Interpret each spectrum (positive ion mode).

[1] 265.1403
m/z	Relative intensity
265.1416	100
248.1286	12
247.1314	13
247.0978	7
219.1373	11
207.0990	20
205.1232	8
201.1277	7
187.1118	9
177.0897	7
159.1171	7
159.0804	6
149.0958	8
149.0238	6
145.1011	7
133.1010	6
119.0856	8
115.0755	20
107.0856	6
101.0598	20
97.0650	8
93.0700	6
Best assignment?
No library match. Tentative formulas, best first: C13H22NaO4+ (82% of fragment height). Losses from the precursor: H2O to 247.1314. Small ions: 107.0856 C8H11+, 93.0700 C7H9+. Elutes at 313 s.

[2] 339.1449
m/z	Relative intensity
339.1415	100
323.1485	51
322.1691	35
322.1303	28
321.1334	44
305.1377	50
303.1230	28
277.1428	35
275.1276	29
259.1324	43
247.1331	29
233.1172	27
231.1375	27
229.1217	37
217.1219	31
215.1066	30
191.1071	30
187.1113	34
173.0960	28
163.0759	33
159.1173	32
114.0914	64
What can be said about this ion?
C17H23O7+; most likely C17H22O7 as [M+H]+. No structure assigned. (p = 0.92). Elutes at 313 s.

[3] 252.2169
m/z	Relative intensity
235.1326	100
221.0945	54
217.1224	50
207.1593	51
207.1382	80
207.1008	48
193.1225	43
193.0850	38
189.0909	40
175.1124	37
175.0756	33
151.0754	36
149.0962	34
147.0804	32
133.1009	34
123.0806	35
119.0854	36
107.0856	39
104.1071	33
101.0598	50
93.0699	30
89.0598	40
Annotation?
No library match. No formula scored well. Losses from the precursor: C2H7N to 207.1593. Small ions: 104.1071 C5H14NO+. Elutes at 313 s.

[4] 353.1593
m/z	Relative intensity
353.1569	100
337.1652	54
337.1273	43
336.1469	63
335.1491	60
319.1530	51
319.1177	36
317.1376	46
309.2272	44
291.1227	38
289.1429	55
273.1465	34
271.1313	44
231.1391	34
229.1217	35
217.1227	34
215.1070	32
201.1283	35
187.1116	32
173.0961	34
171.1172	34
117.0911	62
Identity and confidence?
Ion formula C18H25O7+; adduct and structure open. Another ion of the same compound would help confirm this. (p = 0.94). Elutes at 314 s.

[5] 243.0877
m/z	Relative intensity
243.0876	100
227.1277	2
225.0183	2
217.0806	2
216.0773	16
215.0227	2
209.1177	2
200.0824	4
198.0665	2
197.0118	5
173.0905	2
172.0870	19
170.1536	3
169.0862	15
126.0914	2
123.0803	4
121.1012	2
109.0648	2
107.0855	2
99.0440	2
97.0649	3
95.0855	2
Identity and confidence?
[M+H]+ of C12H10N4O2; best candidate, uncertain: lumichrome, Cc1cc2nc3[nH]c(=O)[nH]c(=O)c3nc2cc1C. Elutes at 314 s.

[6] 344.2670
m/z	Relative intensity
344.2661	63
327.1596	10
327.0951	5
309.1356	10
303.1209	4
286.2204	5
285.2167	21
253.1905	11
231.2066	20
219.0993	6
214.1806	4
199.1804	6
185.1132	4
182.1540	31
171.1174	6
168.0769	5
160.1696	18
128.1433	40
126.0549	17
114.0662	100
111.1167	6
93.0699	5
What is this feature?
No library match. No formula scored well. Small ions: 160.1696 C9H22NO+, 128.1433 C8H18N+, 111.1167 C8H15+. Elutes at 314 s.

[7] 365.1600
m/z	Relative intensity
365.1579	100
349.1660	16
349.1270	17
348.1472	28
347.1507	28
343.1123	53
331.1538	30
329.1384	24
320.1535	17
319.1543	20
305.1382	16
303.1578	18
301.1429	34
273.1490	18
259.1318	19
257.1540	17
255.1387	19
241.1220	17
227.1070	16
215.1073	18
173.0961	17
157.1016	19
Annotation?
Tentative composition C19H25O7+. (p = 0.72). Elutes at 315 s.

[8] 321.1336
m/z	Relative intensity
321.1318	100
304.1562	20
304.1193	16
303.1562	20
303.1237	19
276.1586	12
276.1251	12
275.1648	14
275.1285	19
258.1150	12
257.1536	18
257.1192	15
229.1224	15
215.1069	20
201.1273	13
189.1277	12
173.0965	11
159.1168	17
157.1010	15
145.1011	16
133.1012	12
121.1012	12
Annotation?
Tentative composition C17H21O6+. (p = 0.64). Elutes at 315 s.

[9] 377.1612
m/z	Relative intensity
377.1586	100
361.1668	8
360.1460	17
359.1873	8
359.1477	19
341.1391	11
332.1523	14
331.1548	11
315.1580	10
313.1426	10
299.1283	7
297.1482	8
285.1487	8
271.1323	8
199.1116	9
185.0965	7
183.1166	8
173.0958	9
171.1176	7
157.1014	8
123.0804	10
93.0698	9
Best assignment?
Tentative composition C20H25O7+. (p = 0.69). Elutes at 317 s.
Possible structures for C20H24O7 [M+H]+ (probability): Ailanthone, C=C1C(O)C2(O)OCC34C(CC5C(C)=CC(=O)C(O)C5(C)C23)OC(=O)CC14: 0.25; CC1CC23OC(=O)C4C5(O)OC(C)(CC5C)C(=O)C5=CC2C(O)C1(C)OC543: 0.08; something else: 0.67

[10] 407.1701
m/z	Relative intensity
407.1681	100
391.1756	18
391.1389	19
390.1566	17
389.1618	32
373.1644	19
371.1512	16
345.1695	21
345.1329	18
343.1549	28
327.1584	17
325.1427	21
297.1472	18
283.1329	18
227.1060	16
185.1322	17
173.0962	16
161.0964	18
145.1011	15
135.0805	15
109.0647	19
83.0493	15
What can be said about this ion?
C21H27O8+; most likely C21H26O8 as [M+H]+. No structure assigned. A better scan would help confirm this. (p = 0.78). Elutes at 318 s.

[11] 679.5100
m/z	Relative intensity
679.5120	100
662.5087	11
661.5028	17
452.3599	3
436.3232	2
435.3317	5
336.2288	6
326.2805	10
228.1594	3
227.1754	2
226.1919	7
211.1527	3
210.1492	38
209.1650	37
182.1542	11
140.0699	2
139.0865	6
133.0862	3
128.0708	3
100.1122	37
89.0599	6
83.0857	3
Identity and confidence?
[M+H]+ of C36H66N6O6; a weak lead is O=C1CCCCC(=O)NCCCCCCNC(=O)CCCCC(=O)NCCCCCCNC(=O)CCCCC(=O)NCCCCCCN1 or something close to it. Class: Lactams. (p = 0.51). Elutes at 318 s.
Possible structures for C36H66N6O6 [M+H]+ (probability): O=C1CCCCC(=O)NCCCCCCNC(=O)CCCCC(=O)NCCCCCCNC(=O)CCCCC(=O)NCCCCCCN1: 0.35; something else: 0.65

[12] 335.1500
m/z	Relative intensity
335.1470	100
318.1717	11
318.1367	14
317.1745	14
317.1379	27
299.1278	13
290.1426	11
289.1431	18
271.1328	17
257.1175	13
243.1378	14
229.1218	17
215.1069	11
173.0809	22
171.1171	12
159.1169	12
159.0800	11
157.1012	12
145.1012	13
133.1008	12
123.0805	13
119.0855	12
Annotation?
C18H23O6+; most likely C18H22O6 as [M+H]+. No structure assigned. (p = 0.80). Elutes at 319 s.

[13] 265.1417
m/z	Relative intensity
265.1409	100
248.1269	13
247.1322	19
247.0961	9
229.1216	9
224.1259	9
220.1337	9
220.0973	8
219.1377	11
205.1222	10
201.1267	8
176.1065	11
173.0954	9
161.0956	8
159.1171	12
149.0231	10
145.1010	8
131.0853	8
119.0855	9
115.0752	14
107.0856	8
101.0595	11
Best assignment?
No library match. No formula scored well. Losses from the precursor: H2O to 247.1322, 2 H2O to 229.1216, CH2O2 to 219.1377, C2H4O2 to 205.1222. Small ions: 145.1010 C11H13+, 131.0853 C10H11+, 119.0855 C9H11+, 107.0856 C8H11+. Elutes at 319 s.

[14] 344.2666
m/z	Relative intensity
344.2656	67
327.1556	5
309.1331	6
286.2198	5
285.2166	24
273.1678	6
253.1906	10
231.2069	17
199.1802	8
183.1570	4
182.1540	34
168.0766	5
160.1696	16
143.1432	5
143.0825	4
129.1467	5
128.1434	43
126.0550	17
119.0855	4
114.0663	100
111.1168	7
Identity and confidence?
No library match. No formula scored well. Small ions: 160.1696 C9H22NO+, 128.1434 C8H18N+, 111.1168 C8H15+. Elutes at 320 s.

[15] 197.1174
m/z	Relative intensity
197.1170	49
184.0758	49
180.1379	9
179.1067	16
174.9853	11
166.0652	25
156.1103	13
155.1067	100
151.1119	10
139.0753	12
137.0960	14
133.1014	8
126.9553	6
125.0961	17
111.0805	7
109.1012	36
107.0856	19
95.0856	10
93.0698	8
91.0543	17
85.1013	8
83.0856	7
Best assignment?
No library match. No formula scored well. Losses from the precursor: H2O to 179.1067, C2H2O to 155.1067, CH2O2 to 151.1119, C2H4O2 to 137.0960. Small ions: 133.1014 C10H13+, 109.1012 C8H13+, 107.0856 C8H11+, 95.0856 C7H11+, 91.0543 C7H7+. Elutes at 321 s.

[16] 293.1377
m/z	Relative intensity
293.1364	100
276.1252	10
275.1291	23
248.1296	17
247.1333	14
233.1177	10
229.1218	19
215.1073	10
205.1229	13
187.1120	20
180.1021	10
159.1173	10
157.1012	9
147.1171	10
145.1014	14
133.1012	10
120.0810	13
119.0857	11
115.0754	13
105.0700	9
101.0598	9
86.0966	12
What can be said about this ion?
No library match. No formula scored well. Losses from the precursor: CH2O2 to 247.1333, C2H4O2 to 233.1177, CH2O2 + H2O to 229.1218. Small ions: 145.1014 C11H13+, 133.1012 C10H13+, 120.0810 C8H10N+, 119.0857 C9H11+, 86.0966 C5H12N+. Elutes at 322 s.

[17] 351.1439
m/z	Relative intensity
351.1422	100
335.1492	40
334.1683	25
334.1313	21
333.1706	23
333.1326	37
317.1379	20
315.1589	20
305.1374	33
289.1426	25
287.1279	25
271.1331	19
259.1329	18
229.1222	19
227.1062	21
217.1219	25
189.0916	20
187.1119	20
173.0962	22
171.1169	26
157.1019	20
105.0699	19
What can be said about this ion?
C18H23O7+; most likely C18H22O7 as [M+H]+. No structure assigned. (p = 0.79). Elutes at 322 s.

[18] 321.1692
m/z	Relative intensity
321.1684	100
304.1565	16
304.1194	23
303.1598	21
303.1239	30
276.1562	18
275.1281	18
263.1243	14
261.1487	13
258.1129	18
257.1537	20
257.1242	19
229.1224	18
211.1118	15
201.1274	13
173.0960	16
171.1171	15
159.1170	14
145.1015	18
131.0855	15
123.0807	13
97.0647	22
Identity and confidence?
C18H25O5+; most likely C18H24O5 as [M+H]+. No structure assigned. (p = 0.74). Elutes at 323 s.

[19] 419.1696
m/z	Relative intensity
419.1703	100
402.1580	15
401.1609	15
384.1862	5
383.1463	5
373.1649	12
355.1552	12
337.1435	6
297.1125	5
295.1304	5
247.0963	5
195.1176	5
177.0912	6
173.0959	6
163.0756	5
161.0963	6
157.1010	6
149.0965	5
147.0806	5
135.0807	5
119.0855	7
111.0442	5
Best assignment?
C22H27O8+; most likely C22H26O8 as [M+H]+. No structure assigned. (p = 0.84). Elutes at 324 s.

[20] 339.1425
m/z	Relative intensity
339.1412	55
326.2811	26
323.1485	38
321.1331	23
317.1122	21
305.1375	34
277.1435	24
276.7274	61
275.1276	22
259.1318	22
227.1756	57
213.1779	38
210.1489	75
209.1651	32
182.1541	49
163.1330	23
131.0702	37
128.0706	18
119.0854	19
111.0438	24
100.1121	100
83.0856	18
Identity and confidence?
Tentative composition C17H23O7+. A better scan would help confirm this. Elutes at 325 s.

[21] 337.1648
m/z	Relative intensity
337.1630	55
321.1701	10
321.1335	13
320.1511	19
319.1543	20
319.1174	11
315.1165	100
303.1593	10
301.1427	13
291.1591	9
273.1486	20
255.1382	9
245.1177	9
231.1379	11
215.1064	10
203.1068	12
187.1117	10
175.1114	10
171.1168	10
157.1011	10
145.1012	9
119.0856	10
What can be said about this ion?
C18H25O6+; most likely C18H24O6 as [M+H]+. No structure assigned. Elutes at 325 s.

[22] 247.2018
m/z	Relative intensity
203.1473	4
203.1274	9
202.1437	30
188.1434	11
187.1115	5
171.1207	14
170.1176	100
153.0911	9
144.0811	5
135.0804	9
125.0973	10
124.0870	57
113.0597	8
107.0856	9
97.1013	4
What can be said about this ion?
Tentative composition C12H27N2O3+. (p = 0.53). Elutes at 327 s.

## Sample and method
Source given for the study: environmental samples
MS platform: Q Exactive
Preparation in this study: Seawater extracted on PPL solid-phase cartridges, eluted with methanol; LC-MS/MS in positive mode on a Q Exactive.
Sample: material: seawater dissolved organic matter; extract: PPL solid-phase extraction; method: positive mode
Project: Marine DOM Hawaii K-Bay Survey
